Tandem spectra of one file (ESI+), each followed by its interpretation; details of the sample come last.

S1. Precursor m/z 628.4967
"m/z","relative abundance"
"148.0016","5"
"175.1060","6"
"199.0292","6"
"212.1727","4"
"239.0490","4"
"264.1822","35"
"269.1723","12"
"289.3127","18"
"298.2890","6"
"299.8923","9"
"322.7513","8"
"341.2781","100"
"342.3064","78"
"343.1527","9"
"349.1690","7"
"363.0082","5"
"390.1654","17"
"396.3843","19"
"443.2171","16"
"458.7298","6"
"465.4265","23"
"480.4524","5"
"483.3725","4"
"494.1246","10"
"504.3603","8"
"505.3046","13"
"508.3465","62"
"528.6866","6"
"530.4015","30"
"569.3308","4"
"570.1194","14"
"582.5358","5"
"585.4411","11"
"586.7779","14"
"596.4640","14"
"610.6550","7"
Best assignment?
Ion formula C32H70NO10+; adduct and structure open. This scan alone may not settle the call. tR 21.8 min.

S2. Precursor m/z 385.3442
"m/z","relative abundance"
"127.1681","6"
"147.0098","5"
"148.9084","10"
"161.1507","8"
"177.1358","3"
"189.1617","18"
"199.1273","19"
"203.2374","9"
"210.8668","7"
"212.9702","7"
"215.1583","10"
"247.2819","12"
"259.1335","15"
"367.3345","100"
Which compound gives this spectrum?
C27H45O+; most likely C27H44O as [M+H]+. No structure assigned. Confidence 0.81. tR 22.4 min.
Candidates for C27H44O [M+H]+, with the chance of each: Vitamin D3, C=C1CCC(O)CC1=CC=C1CCCC2(C)C1CCC2C(C)CCCC(C)C: 18%; Previtamin D3, CC1=C(C=CC2=CCCC3(C)C2CCC3C(C)CCCC(C)C)CC(O)CC1: 3%; none of these: 79%
Peaks: 367.3345 = C27H43+

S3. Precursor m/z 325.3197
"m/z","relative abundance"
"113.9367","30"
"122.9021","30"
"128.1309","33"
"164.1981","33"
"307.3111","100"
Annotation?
Best ion formula, uncertain: C20H41N2O+. Confidence 0.88. tR 22.5 min.
Peaks: 307.3111 = C20H39N2+

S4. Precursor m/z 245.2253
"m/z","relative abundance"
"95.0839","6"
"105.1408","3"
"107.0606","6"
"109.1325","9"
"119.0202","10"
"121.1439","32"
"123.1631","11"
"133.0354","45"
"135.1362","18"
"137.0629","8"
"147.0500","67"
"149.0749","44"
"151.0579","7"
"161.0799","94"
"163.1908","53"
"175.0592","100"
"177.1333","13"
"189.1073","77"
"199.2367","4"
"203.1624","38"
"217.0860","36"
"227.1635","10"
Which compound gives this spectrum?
Ion formula C18H29+; adduct and structure open. This scan alone may not settle the call. Some main peaks are unassigned, so the spectrum may be mixed. tR 22.7 min.

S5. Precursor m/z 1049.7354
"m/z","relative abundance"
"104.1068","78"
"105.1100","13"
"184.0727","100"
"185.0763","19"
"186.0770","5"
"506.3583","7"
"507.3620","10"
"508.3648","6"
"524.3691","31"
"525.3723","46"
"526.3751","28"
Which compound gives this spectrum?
Best ion formula, uncertain: C52H109N2O14P2+. What was isolated is the M+2 isotope of that ion. Confidence 0.83. tR 22.9 min.

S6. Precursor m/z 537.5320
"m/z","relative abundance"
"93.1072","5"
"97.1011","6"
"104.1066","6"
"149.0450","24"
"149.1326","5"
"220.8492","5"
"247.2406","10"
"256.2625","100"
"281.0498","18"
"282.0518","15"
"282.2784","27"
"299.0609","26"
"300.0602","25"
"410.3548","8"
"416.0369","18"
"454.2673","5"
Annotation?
Fragments with one fitting formula: 149.1326 C11H17+, 104.1066 C5H14NO+, 97.1011 C7H13+. Formula: undetermined. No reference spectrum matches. tR 23.1 min.

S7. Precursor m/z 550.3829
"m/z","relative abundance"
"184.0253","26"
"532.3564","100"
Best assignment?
Ion formula C28H57NO7P+; adduct and structure open. This scan alone may not settle the call. tR 23.1 min.

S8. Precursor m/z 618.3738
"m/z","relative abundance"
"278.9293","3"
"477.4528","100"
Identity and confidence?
Ion formula C31H57NO9P+; adduct and structure open. This scan alone may not settle the call. Some main peaks are unassigned, so the spectrum may be mixed. tR 23.2 min.

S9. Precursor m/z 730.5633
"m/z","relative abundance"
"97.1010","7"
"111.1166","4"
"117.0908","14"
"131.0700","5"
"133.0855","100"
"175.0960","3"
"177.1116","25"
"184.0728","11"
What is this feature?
[M+NH4]+ of C37H76O12; a weak lead is CCCCCCCCCCCCCCCOCCOCCOCCOCCOCCOCCOCCOCCOCCOCCOCCO or something close to it. Confidence 0.56. tR 23.2 min.
Candidates for C37H76O12 [M+NH4]+, with the chance of each: CCCCCCCCCCCCCCCOCCOCCOCCOCCOCCOCCOCCOCCOCCOCCOCCO: 56%; none of these: 44%
Peaks: 184.0728 = C9H12O4+•; 177.1116 = C8H17O4+; 133.0855 = C6H13O3+; 131.0700 = C6H11O3+; 117.0908 = C6H13O2+; 111.1166 = C8H15+; 97.1010 = C7H13+

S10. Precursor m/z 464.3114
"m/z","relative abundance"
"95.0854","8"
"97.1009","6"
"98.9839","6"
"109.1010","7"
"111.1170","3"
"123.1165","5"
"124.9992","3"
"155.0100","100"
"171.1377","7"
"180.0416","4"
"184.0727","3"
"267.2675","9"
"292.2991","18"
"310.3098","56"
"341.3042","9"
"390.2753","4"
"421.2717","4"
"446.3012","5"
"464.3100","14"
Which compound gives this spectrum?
C23H47NO6P+; most likely C23H46NO6P as [M+H]+. No structure assigned. Confidence 0.78. tR 23.4 min.
Peaks: 464.3100 = C23H47NO6P+ precursor; 446.3012 = C23H45NO5P+; 421.2717 = C21H42O6P+; 390.2753 = C20H41NO4P+; 341.3042 = C21H41O3+; 310.3098 = C20H40NO+; 292.2991 = C20H38N+; 267.2675 = C18H35O+; 180.0416 = C5H11NO4P+; 171.1377 = C10H19O2+; 155.0100 = C3H8O5P+; 123.1165 = C9H15+; 109.1010 = C8H13+; 98.9839 = H4O4P+; 97.1009 = C7H13+; 95.0854 = C7H11+

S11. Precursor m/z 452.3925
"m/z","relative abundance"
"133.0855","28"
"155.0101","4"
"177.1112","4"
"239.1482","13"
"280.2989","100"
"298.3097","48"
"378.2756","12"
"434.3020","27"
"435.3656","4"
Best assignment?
Best ion formula, uncertain: C24H54NO6+. tR 23.5 min.

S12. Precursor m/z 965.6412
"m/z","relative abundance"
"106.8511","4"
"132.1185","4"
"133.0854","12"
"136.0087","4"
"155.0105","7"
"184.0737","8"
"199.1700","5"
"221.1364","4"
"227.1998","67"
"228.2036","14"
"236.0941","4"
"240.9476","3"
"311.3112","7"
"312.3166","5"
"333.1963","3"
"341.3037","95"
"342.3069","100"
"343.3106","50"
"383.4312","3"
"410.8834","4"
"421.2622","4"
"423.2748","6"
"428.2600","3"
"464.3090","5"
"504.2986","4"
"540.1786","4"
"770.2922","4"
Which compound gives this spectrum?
Best ion formula, uncertain: C46H97N2O14P2+. What was isolated is the M+2 isotope of that ion. Confidence 0.80. tR 23.6 min.

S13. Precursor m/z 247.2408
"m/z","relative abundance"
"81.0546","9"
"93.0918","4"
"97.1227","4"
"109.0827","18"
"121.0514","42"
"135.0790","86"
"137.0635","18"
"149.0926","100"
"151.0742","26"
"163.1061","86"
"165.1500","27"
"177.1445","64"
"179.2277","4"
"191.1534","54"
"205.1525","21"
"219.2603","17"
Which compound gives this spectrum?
Ion formula C18H31+; adduct and structure open. This scan alone may not settle the call. Some main peaks are unassigned, so the spectrum may be mixed. tR 23.7 min.

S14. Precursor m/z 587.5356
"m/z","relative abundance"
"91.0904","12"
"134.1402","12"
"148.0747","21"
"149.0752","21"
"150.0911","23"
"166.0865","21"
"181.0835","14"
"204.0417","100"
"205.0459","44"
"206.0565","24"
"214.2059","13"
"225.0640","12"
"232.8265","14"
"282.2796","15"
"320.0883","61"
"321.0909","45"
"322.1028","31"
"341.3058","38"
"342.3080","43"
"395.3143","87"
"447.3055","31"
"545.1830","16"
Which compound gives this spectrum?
Fragments with one fitting formula: 166.0865 C9H12NO2+, 150.0911 C9H12NO+. Formula: undetermined. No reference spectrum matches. tR 23.8 min.

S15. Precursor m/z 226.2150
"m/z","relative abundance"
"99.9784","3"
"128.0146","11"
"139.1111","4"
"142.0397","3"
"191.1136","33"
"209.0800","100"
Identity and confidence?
Ion formula C14H28NO+; adduct and structure open. This scan alone may not settle the call. Some main peaks are unassigned, so the spectrum may be mixed. tR 23.9 min.

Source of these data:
Species: Mus musculus
Instrument: LTQ Orbitrap Velos
This injection: extract: MPLEx chloroform/methanol, lipid phase; material: brain cortex; time: 2 days; strain: C57BL/6J; method: LC-MS/MS lipidomics, positive mode, C18 150 mm; treatment: mock (PBS)
Project: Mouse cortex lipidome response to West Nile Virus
Keywords: omics, lipidomics, WNV
